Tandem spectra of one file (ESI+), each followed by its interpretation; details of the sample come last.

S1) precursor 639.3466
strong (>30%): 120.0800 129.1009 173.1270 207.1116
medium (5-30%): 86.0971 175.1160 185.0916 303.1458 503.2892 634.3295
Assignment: No confident match or formula. RT 5.1 min.

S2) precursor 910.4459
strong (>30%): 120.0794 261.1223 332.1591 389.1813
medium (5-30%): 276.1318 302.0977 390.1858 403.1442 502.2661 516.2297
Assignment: Not annotated. RT 5.4 min.

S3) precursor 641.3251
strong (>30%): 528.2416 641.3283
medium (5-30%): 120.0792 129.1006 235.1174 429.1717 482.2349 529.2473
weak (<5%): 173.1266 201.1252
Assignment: No annotation. RT 4.7 min.

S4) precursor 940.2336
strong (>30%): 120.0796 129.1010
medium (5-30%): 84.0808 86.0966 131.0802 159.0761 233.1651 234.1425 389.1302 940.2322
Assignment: Fragments with one fitting formula: 131.0802 C5H11N2O2+, 86.0966 C5H12N+, 84.0808 C5H10N+. RT 5.5 min.

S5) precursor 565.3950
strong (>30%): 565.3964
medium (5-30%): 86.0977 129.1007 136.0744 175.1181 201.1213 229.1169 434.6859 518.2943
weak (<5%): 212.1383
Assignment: No annotation. RT 4.9 min.

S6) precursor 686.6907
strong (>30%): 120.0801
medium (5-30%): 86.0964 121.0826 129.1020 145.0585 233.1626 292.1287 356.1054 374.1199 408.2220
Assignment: Fragments with one fitting formula: 86.0964 C5H12N+. RT 4.9 min.

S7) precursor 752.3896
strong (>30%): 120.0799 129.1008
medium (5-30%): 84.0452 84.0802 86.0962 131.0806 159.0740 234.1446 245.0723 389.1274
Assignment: Fragments with one fitting formula: 131.0806 C5H11N2O2+, 86.0962 C5H12N+, 84.0802 C5H10N+. RT 5.5 min.

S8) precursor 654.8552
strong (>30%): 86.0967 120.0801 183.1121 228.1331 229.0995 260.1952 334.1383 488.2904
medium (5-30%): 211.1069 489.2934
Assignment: Fragments with one fitting formula: 86.0967 C5H12N+. RT 5.0 min.

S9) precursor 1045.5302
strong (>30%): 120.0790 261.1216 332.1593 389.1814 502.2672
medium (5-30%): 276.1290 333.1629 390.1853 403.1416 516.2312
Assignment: No confident match or formula. RT 5.5 min.

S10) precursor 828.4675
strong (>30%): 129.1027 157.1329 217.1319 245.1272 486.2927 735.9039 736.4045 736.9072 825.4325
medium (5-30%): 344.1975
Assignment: Fragments with one fitting formula: 157.1329 C8H17N2O+. RT 4.9 min.

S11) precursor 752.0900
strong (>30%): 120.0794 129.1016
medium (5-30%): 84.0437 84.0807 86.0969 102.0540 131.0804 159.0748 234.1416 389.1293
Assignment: Fragments with one fitting formula: 159.0748 C6H11N2O3+, 131.0804 C5H11N2O2+, 102.0540 C4H8NO2+, 84.0807 C5H10N+, 84.0437 C4H6NO+. RT 5.6 min.

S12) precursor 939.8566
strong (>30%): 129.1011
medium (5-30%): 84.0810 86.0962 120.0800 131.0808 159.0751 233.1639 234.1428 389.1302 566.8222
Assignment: Fragments with one fitting formula: 159.0751 C6H11N2O3+, 131.0808 C5H11N2O2+, 86.0962 C5H12N+, 84.0810 C5H10N+. RT 5.6 min.

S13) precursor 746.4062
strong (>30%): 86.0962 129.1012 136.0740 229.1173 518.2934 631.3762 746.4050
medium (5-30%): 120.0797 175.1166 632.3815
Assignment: Fragments with one fitting formula: 86.0962 C5H12N+. RT 5.1 min.

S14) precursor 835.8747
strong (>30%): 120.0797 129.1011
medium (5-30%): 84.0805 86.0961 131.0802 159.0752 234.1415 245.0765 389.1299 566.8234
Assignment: Fragments with one fitting formula: 159.0752 C6H11N2O3+, 131.0802 C5H11N2O2+, 86.0961 C5H12N+, 84.0805 C5H10N+. RT 5.6 min.

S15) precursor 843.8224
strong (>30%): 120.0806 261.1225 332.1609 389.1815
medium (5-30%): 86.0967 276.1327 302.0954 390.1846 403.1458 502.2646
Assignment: Fragments with one fitting formula: 86.0967 C5H12N+. RT 5.3 min.

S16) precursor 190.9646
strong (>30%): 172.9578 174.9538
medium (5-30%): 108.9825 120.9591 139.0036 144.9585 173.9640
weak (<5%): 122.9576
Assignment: C7H5Cl2O2+; most likely C7H4Cl2O2 as [M+H]+. No structure assigned. RT 4.9 min.

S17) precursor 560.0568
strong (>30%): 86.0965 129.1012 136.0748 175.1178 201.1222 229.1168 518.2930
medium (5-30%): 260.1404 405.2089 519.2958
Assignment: Fragments with one fitting formula: 86.0965 C5H12N+. RT 5.1 min.

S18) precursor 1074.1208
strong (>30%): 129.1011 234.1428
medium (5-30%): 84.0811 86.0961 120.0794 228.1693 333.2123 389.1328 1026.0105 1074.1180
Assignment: Fragments with one fitting formula: 86.0961 C5H12N+, 84.0811 C5H10N+. RT 5.5 min.

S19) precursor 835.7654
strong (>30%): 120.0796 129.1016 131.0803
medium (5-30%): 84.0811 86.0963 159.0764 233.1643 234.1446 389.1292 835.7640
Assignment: Fragments with one fitting formula: 131.0803 C5H11N2O2+, 86.0963 C5H12N+, 84.0811 C5H10N+. RT 5.5 min.

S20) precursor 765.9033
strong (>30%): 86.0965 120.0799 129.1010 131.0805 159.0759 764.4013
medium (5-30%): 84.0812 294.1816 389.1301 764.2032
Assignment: Fragments with one fitting formula: 131.0805 C5H11N2O2+, 86.0965 C5H12N+. RT 5.0 min.

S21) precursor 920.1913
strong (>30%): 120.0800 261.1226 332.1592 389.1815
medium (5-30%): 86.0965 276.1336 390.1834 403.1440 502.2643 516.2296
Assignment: Fragments with one fitting formula: 86.0965 C5H12N+. RT 5.3 min.

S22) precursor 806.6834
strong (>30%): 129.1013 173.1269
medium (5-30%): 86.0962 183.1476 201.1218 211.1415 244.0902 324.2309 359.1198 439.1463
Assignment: Fragments with one fitting formula: 86.0962 C5H12N+. RT 5.2 min.

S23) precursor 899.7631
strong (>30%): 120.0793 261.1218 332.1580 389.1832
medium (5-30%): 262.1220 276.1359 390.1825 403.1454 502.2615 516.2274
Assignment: No annotation. RT 5.4 min.

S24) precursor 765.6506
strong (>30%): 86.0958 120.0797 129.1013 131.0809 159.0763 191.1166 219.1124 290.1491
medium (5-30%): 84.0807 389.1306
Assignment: Fragments with one fitting formula: 131.0809 C5H11N2O2+, 86.0958 C5H12N+, 84.0807 C5H10N+. RT 5.0 min.

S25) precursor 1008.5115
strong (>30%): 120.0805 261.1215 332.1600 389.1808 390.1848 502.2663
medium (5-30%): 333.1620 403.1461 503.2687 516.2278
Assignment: Not annotated. RT 5.3 min.

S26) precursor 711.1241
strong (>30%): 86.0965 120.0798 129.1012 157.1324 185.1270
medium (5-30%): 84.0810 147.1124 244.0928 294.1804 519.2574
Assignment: Fragments with one fitting formula: 86.0965 C5H12N+, 84.0810 C5H10N+. RT 4.8 min.

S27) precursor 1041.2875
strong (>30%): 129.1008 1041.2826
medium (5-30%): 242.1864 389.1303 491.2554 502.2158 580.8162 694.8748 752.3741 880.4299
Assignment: Unassigned. RT 5.0 min.

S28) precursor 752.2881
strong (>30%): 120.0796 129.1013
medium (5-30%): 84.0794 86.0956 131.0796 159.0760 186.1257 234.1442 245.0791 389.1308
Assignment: Fragments with one fitting formula: 86.0956 C5H12N+. RT 5.6 min.

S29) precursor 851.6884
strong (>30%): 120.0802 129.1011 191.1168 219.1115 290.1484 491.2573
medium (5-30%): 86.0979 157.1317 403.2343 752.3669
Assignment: Not annotated. RT 5.0 min.

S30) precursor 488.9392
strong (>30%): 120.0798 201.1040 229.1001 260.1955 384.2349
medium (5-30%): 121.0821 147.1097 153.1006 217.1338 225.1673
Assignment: Unassigned. RT 4.7 min.

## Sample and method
Source given for the study: food metagenome
MS platform: maXis
Method: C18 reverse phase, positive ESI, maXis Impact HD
Extract: ethanol-water
Material: food
Dataset: GFOP - Food - Plate1-26;28
Tags: Food, Global FoodOmics, GFOP, Beverage
MassIVE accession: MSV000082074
